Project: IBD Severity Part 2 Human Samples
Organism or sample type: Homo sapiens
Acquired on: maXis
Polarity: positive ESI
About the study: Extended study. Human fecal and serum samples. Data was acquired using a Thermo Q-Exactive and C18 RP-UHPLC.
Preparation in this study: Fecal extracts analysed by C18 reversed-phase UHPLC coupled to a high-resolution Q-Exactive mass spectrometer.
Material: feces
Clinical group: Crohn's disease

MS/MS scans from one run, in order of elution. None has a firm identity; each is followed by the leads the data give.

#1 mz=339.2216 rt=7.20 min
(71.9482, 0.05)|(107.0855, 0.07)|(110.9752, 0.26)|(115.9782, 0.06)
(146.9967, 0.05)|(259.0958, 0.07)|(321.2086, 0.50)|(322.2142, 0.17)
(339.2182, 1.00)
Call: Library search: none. Tentative formulas, best first: C17H31N4OS+, score 0.56. Top candidate: [M+H]+ of C17H30N4OS. Under C17H31N4OS+: fragments: 321.2086 C17H29N4S+, 107.0855 C8H11+. Losses from the precursor: H2O to 321.2086.

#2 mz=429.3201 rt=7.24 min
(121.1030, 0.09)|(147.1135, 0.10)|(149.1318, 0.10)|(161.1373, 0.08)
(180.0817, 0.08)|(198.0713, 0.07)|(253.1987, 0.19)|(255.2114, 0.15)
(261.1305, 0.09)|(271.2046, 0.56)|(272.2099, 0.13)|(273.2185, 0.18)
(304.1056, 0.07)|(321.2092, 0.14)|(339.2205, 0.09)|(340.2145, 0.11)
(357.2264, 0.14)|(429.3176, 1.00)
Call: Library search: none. No formula scored well. Fragments with one fitting formula: 161.1373 C6H17N4O+, 149.1318 C11H17+.

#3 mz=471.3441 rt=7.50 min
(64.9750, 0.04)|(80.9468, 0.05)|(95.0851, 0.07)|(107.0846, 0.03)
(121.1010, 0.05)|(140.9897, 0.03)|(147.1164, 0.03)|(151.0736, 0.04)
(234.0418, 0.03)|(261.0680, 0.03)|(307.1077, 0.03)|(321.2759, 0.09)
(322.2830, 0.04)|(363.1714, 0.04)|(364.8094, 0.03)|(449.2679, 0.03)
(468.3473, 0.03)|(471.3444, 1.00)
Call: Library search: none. No formula scored well. Fragments with one fitting formula: 147.1164 C11H15+, 121.1010 C9H13+, 107.0846 C8H11+, 95.0851 C7H11+.

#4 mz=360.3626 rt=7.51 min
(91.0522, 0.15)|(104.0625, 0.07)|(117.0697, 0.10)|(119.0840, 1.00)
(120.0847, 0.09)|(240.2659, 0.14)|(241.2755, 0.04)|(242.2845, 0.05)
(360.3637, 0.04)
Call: [M]+ of C25H46N; a weak lead is (4-ethylphenyl)methyl-dimethyl-tetradecylazanium, CCCCCCCCCCCCCC[N+](C)(C)Cc1ccc(CC)cc1 or something close to it. Class: Benzene and substituted derivatives.
Candidates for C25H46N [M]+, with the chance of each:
(4-ethylphenyl)methyl-dimethyl-tetradecylazanium, CCCCCCCCCCCCCC[N+](C)(C)Cc1ccc(CC)cc1 0.61
other 0.39
Peak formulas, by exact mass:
360.3637: C25H46N+ precursor
240.2659: C16H34N+ (loss of C9H12)
119.0840: C9H11+
117.0697: C9H9+
91.0522: C7H7+
